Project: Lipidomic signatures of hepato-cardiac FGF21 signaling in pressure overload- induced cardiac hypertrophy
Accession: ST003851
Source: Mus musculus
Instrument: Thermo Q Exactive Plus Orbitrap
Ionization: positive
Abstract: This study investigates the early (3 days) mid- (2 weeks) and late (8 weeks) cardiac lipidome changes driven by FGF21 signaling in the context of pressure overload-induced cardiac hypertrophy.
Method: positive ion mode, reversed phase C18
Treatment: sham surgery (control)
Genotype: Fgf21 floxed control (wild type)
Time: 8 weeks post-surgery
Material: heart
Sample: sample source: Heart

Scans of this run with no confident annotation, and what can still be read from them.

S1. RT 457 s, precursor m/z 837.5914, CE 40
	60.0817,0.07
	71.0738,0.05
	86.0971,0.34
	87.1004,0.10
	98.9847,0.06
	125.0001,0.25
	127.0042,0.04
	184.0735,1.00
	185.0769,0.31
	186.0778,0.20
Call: By mass alone: 86.0971 C5H12N+, 60.0817 C3H10N+. No confident formula. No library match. The spectrum may be mixed.

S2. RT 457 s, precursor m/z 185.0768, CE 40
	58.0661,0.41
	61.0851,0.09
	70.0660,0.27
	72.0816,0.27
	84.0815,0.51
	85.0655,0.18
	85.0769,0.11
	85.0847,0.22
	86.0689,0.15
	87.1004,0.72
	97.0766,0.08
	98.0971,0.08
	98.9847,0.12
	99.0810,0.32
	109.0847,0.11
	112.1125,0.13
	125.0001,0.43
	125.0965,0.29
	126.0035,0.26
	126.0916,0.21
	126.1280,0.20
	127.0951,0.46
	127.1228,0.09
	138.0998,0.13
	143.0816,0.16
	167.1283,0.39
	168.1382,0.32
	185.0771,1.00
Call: Neutral losses: C3H9N to 126.0035, H3PO4 to 87.1004. Composition C5H15NO4P+; not identified further. What was isolated is the M+1 isotope of that ion. The spectrum may be mixed.

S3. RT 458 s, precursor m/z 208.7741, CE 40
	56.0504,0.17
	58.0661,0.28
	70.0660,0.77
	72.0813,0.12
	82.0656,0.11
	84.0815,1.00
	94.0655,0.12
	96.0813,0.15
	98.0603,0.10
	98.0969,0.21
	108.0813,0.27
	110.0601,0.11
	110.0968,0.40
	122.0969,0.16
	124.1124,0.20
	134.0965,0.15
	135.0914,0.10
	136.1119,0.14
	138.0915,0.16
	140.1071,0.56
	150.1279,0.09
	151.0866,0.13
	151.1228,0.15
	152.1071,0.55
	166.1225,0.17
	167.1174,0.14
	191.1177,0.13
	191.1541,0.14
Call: No confident formula. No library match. The spectrum may be mixed.

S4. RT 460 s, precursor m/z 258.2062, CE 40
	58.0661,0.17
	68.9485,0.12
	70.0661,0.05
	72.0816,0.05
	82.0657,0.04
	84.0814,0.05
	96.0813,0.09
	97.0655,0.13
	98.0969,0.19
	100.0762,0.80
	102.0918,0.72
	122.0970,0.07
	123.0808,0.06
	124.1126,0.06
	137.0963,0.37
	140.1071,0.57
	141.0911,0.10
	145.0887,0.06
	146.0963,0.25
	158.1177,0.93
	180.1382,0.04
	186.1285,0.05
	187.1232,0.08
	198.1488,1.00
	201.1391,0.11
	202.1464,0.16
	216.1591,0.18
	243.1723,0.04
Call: Neutral losses: C3H6 to 216.1591. By mass alone: 124.1126 C8H14N+, 98.0969 C6H12N+, 97.0655 C6H9O+, 96.0813 C6H10N+, 58.0661 C3H8N+. No confident formula. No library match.

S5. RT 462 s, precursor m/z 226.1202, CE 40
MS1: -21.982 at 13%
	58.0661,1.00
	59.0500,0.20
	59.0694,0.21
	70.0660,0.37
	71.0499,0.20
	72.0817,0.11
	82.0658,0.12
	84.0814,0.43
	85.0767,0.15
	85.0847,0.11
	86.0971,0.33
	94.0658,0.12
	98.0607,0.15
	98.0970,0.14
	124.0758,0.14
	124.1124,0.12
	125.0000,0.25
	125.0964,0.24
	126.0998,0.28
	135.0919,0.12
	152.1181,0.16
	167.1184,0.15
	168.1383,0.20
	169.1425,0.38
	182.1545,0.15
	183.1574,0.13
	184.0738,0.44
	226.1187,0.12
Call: Neutral losses: C3H6 to 184.0738. By mass alone: 86.0971 C5H12N+, 84.0814 C5H10N+, 70.0660 C4H8N+, 59.0500 C3H7O+, 58.0661 C3H8N+. Often a marker: 84.0814 (lysine or pipecolate immonium), 70.0660 (proline immonium); isomers are possible. Tentative formulas, best first: C8H21NO4P+ 0.15. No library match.

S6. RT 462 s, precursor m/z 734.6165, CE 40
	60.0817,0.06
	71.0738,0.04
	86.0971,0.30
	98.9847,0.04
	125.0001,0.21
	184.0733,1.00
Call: By mass alone: 86.0971 C5H12N+, 60.0817 C3H10N+. Tentative formulas, best first: C40H85N3O6P+ 0.27. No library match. The spectrum may be mixed.

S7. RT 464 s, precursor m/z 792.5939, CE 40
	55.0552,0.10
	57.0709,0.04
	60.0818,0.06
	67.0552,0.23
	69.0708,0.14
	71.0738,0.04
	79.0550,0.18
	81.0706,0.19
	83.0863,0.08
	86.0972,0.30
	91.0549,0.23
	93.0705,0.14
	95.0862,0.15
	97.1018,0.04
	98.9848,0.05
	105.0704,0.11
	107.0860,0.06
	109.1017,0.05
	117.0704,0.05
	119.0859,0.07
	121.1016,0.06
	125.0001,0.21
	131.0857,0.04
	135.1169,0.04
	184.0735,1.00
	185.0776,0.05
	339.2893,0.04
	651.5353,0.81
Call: Probably PC O-38:6, C46H82NO7P, as [M+H]+. The spectrum may be mixed.

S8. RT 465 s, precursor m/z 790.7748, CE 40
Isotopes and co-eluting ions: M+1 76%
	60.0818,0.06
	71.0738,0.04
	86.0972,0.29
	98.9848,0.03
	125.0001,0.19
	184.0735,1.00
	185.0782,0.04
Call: By mass alone: 86.0972 C5H12N+, 60.0818 C3H10N+. No confident formula. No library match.
